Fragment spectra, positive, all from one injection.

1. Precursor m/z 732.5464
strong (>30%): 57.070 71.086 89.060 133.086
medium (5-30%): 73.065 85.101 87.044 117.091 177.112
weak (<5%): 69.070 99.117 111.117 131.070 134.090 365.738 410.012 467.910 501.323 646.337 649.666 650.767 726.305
Likely formula C36H74O13 ([M+NH4]+, ion C36H78NO13+). Observed at 5.6 min.
Peak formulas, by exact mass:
- m/z 177.112 C8H17O4+
- m/z 133.086 C6H13O3+
- m/z 117.091 C6H13O2+
- m/z 111.117 C8H15+
- m/z 99.117 C7H15+
- m/z 89.060 C4H9O2+
- m/z 87.044 C4H7O2+
- m/z 85.101 C6H13+
- m/z 73.065 C4H9O+
- m/z 71.086 C5H11+
- m/z 69.070 C5H9+
- m/z 57.070 C4H9+
Candidates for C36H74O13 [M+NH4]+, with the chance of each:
- CCCCCCCCCCCCOCCOCCOCCOCCOCCOCCOCCOCCOCCOCCOCCOCCO: 0.46
- other: 0.54

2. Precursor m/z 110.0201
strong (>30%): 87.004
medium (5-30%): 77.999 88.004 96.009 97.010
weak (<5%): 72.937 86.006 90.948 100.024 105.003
Probably not a sample metabolite as such: magnesium adduct ion, MgC2H4N3O+. This scan alone may not settle the call. Observed at 5.6 min.

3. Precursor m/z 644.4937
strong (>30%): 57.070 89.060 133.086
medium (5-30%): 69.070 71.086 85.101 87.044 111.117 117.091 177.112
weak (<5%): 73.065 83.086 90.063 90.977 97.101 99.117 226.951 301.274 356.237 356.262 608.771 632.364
[M+NH4]+ of C32H66O11; a weak lead is CCCCCCCCCCCCOCCOCCOCCOCCOCCOCCOCCOCCOCCOCCO or something close to it. Likely class: Organooxygen compounds. Observed at 5.6 min.
Peak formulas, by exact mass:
- m/z 177.112 C8H17O4+
- m/z 133.086 C6H13O3+
- m/z 117.091 C6H13O2+
- m/z 111.117 C8H15+
- m/z 99.117 C7H15+
- m/z 97.101 C7H13+
- m/z 89.060 C4H9O2+
- m/z 87.044 C4H7O2+
- m/z 85.101 C6H13+
- m/z 73.065 C4H9O+
- m/z 71.086 C5H11+
- m/z 69.070 C5H9+
- m/z 57.070 C4H9+
Candidates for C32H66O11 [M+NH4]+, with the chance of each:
- CCCCCCCCCCCCOCCOCCOCCOCCOCCOCCOCCOCCOCCOCCO: 0.54
- other: 0.46

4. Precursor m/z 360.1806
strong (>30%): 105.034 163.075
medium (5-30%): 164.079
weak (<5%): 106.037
[M+NH4]+ of C20H22O5; best candidate, uncertain: Di(propylene glycol) dibenzoate, CC(COCC(C)OC(=O)c1ccccc1)OC(=O)c1ccccc1. Likely class: Benzene and substituted derivatives. Observed at 5.6 min.
Peak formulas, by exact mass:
- m/z 163.075 C10H11O2+
- m/z 105.034 C7H5O+
Candidates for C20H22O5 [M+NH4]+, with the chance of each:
- Di(propylene glycol) dibenzoate, CC(COCC(C)OC(=O)c1ccccc1)OC(=O)c1ccccc1: 0.63
- 2-(2-benzoyloxypropoxy)propyl benzoate, CC(COC(=O)c1ccccc1)OCC(C)OC(=O)c1ccccc1: 0.14
- 2-(1-benzoyloxypropan-2-yloxy)propyl benzoate, CC(COC(=O)c1ccccc1)OC(C)COC(=O)c1ccccc1: 0.06
- 3-(3-benzoyloxypropoxy)propyl benzoate, O=C(OCCCOCCCOC(=O)c1ccccc1)c1ccccc1: 0.04
- other: 0.13

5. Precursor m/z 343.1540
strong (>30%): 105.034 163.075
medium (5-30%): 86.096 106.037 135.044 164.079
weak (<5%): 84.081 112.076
[M+H]+ of C20H22O5; best candidate, uncertain: Di(propylene glycol) dibenzoate, CC(COCC(C)OC(=O)c1ccccc1)OC(=O)c1ccccc1. Observed at 5.7 min.
Peak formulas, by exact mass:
- m/z 163.075 C10H11O2+
- m/z 135.044 C8H7O2+
- m/z 105.034 C7H5O+
Candidates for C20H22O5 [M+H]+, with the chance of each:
- Di(propylene glycol) dibenzoate, CC(COCC(C)OC(=O)c1ccccc1)OC(=O)c1ccccc1: 0.61
- 2-(2-benzoyloxypropoxy)propyl benzoate, CC(COC(=O)c1ccccc1)OCC(C)OC(=O)c1ccccc1: 0.11
- 3-(3-benzoyloxypropoxy)propyl benzoate, O=C(OCCCOCCCOC(=O)c1ccccc1)c1ccccc1: 0.10
- 2-(1-benzoyloxypropan-2-yloxy)propyl benzoate, CC(COC(=O)c1ccccc1)OC(C)COC(=O)c1ccccc1: 0.09
- other: 0.09

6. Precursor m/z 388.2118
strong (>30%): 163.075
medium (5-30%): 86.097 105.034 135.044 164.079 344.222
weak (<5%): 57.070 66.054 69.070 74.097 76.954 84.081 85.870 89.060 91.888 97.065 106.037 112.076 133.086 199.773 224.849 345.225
Tentative composition C22H30NO5+. Observed at 5.7 min.
Peak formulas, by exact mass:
- m/z 344.222 C21H30NO3+
- m/z 163.075 C10H11O2+
- m/z 135.044 C8H7O2+
- m/z 105.034 C7H5O+

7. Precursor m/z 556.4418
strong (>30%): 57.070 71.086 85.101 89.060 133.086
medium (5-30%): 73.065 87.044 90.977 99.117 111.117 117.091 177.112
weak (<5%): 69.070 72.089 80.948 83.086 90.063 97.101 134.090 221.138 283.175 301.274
[M+NH4]+ of C28H58O9; probably Octaethylene glycol monododecyl ether, CCCCCCCCCCCCOCCOCCOCCOCCOCCOCCOCCOCCO or a near isomer. Observed at 5.7 min.
Peak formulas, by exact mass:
- m/z 177.112 C8H17O4+
- m/z 133.086 C6H13O3+
- m/z 117.091 C6H13O2+
- m/z 111.117 C8H15+
- m/z 99.117 C7H15+
- m/z 89.060 C4H9O2+
- m/z 87.044 C4H7O2+
- m/z 85.101 C6H13+
- m/z 73.065 C4H9O+
- m/z 71.086 C5H11+
- m/z 69.070 C5H9+
- m/z 57.070 C4H9+
Candidates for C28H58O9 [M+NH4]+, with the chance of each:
- Octaethylene glycol monododecyl ether, CCCCCCCCCCCCOCCOCCOCCOCCOCCOCCOCCOCCO: 0.74
- other: 0.26

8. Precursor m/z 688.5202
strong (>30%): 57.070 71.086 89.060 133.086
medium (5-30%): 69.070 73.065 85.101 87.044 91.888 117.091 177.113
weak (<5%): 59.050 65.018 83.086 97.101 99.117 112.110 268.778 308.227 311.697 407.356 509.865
[M+NH4]+ of C34H70O12; a weak lead is CCCCCCCCCCCCOCCOCCOCCOCCOCCOCCOCCOCCOCCOCCOCCO or something close to it. Likely class: Organooxygen compounds. Observed at 5.7 min.
Peak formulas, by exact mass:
- m/z 177.113 C8H17O4+
- m/z 133.086 C6H13O3+
- m/z 117.091 C6H13O2+
- m/z 89.060 C4H9O2+
- m/z 87.044 C4H7O2+
- m/z 85.101 C6H13+
- m/z 73.065 C4H9O+
- m/z 71.086 C5H11+
- m/z 69.070 C5H9+
- m/z 57.070 C4H9+
Candidates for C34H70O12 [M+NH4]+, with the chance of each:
- CCCCCCCCCCCCOCCOCCOCCOCCOCCOCCOCCOCCOCCOCCOCCO: 0.57
- other: 0.43

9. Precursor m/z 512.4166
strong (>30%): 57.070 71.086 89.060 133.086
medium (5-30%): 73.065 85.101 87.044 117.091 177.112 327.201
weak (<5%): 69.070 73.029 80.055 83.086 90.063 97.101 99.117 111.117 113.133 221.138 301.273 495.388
[M+NH4]+ of C26H54O8; a weak lead is Dodecylheptaglycol, CCCCCCCCCCCCOCCOCCOCCOCCOCCOCCOCCO or something close to it. Observed at 5.7 min.
Peak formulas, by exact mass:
- m/z 495.388 C26H55O8+
- m/z 327.201 C14H31O8+
- m/z 177.112 C8H17O4+
- m/z 133.086 C6H13O3+
- m/z 117.091 C6H13O2+
- m/z 89.060 C4H9O2+
- m/z 87.044 C4H7O2+
- m/z 85.101 C6H13+
- m/z 73.065 C4H9O+
- m/z 71.086 C5H11+
- m/z 69.070 C5H9+
- m/z 57.070 C4H9+
Candidates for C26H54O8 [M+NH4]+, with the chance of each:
- Dodecylheptaglycol, CCCCCCCCCCCCOCCOCCOCCOCCOCCOCCOCCO: 0.54
- other: 0.46

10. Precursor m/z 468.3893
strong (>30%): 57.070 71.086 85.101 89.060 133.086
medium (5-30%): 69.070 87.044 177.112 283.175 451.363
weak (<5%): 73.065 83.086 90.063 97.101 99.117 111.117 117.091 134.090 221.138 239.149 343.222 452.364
[M+NH4]+ of C24H50O7; a weak lead is Hexaethylene glycol monododecyl ether, CCCCCCCCCCCCOCCOCCOCCOCCOCCOCCO or something close to it. Observed at 5.7 min.
Peak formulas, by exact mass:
- m/z 451.363 C24H51O7+
- m/z 283.175 C12H27O7+
- m/z 111.117 C8H15+
- m/z 99.117 C7H15+
- m/z 97.101 C7H13+
- m/z 87.044 C4H7O2+
- m/z 85.101 C6H13+
- m/z 71.086 C5H11+
- m/z 69.070 C5H9+
- m/z 57.070 C4H9+
Candidates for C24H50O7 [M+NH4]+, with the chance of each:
- Hexaethylene glycol monododecyl ether, CCCCCCCCCCCCOCCOCCOCCOCCOCCOCCO: 0.57
- other: 0.43

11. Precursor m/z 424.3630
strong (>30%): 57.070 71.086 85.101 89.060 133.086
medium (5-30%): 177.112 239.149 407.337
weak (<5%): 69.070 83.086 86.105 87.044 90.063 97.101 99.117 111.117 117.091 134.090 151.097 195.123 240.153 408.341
[M+NH4]+ of C22H46O6; a weak lead is Laureth-5, CCCCCCCCCCCCOCCOCCOCCOCCOCCO or something close to it. Likely class: Organooxygen compounds. Observed at 5.7 min.
Peak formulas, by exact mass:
- m/z 407.337 C22H47O6+
- m/z 239.149 C10H23O6+
- m/z 99.117 C7H15+
- m/z 97.101 C7H13+
- m/z 85.101 C6H13+
- m/z 71.086 C5H11+
- m/z 69.070 C5H9+
- m/z 57.070 C4H9+
Candidates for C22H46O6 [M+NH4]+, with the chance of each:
- Laureth-5, CCCCCCCCCCCCOCCOCCOCCOCCOCCO: 0.69
- CCCCCC(C)CCCCCOCCOCCOCCOCCOCCO: 0.07
- CCCCCCCCC(C)CCOCCOCCOCCOCCOCCO: 0.06
- CCCCCCC(C)CCCCOCCOCCOCCOCCOCCO: 0.03
- other: 0.15

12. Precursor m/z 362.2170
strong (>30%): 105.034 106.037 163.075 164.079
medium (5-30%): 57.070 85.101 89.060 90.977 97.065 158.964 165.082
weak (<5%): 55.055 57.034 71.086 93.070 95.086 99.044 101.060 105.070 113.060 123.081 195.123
Tentative composition C17H32NO7+. This spectrum alone may not be enough to confirm it. Observed at 5.7 min.
Peak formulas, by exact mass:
- m/z 163.075 C10H11O2+
- m/z 123.081 C8H11O+
- m/z 105.034 C7H5O+
- m/z 97.065 C6H9O+
- m/z 95.086 C7H11+
- m/z 89.060 C4H9O2+
- m/z 85.101 C6H13+
- m/z 71.086 C5H11+
- m/z 57.070 C4H9+

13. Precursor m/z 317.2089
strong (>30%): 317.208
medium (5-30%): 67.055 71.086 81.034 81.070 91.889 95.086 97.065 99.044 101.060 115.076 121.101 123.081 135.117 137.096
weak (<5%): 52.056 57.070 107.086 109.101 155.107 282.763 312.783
Likely formula C18H30O3 ([M+Na]+, ion C18H30NaO3+). This scan alone may not settle the call. Observed at 5.7 min.
Peak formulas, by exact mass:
- m/z 317.208 precursor
- m/z 155.107 C9H15O2+
- m/z 137.096 C9H13O+
- m/z 135.117 C10H15+
- m/z 123.081 C8H11O+
- m/z 121.101 C9H13+
- m/z 115.076 C6H11O2+
- m/z 109.101 C8H13+
- m/z 107.086 C8H11+
- m/z 101.060 C5H9O2+
- m/z 99.044 C5H7O2+
- m/z 97.065 C6H9O+
- m/z 95.086 C7H11+
- m/z 81.070 C6H9+
- m/z 81.034 C5H5O+
- m/z 71.086 C5H11+
- m/z 67.055 C5H7+
- m/z 57.070 C4H9+
Candidates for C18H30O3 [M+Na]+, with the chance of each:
- 8-(5-hexylfuran-2-yl)octanoic acid, CCCCCCc1ccc(CCCCCCCC(=O)O)o1: 0.18
- 10-(5-butylfuran-2-yl)decanoic acid, CCCCc1ccc(CCCCCCCCCC(=O)O)o1: 0.04
- 5-pentyl-2-furannonanoic acid, CCCCCc1ccc(CCCCCCCCC(=O)O)o1: 0.03
- other: 0.75

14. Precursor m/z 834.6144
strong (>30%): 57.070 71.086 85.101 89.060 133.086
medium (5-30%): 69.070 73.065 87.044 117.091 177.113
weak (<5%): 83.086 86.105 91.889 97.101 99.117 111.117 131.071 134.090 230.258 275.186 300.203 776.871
Likely formula C41H84O15 ([M+NH4]+, ion C41H88NO15+). Likely class: Organooxygen compounds. Observed at 5.8 min.
Peak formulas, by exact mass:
- m/z 177.113 C8H17O4+
- m/z 133.086 C6H13O3+
- m/z 117.091 C6H13O2+
- m/z 111.117 C8H15+
- m/z 89.060 C4H9O2+
- m/z 87.044 C4H7O2+
- m/z 85.101 C6H13+
- m/z 73.065 C4H9O+
- m/z 71.086 C5H11+
- m/z 69.070 C5H9+
- m/z 57.070 C4H9+
Candidates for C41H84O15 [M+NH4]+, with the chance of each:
- CCCCCCCCCCCCCOCCOCCOCCOCCOCCOCCOCCOCCOCCOCCOCCOCCOCCOCCO: 0.28
- CC(C)CCCCCCCCCCOCCOCCOCCOCCOCCOCCOCCOCCOCCOCCOCCOCCOCCOCCO: 0.06
- other: 0.66

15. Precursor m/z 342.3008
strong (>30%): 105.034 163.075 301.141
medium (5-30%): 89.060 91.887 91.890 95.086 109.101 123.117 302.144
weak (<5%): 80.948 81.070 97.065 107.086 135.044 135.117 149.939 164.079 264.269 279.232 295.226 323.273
Tentative composition C20H40NO3+. Observed at 5.8 min.
